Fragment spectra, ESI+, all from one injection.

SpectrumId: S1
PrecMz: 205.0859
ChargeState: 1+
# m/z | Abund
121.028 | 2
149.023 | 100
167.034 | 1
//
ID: Mass differences fit C4H8 to 149.023. Ion formula C12H13O3+; adduct and structure open. May be an in-source fragment. tR 2.0 min. CE 30.

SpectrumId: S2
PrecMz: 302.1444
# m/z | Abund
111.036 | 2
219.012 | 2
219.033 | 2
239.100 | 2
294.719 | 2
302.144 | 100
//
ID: Tentative composition C16H22NaO4+. What was isolated is the M+1 isotope of that ion. The spectrum may be mixed. tR 2.0 min. CE 30.

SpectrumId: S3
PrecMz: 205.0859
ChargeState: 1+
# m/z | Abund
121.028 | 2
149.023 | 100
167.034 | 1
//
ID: Mass differences fit C4H8 to 149.023. Ion formula C12H13O3+; adduct and structure open. May be an in-source fragment. tR 2.1 min. CE 30.

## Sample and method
Organism or sample type: Homo sapiens
MS platform: Thermo Q Exactive HF hybrid Orbitrap
Study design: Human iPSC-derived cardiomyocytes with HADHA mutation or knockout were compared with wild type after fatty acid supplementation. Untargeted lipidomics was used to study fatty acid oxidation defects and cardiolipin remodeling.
Material: iPSC-derived cardiomyocytes
Genotype: wild type
Time: 12 days
Treatment: fatty acid supplementation
Mass range: lowmz
Method: reversed phase C18, positive mode
Dataset: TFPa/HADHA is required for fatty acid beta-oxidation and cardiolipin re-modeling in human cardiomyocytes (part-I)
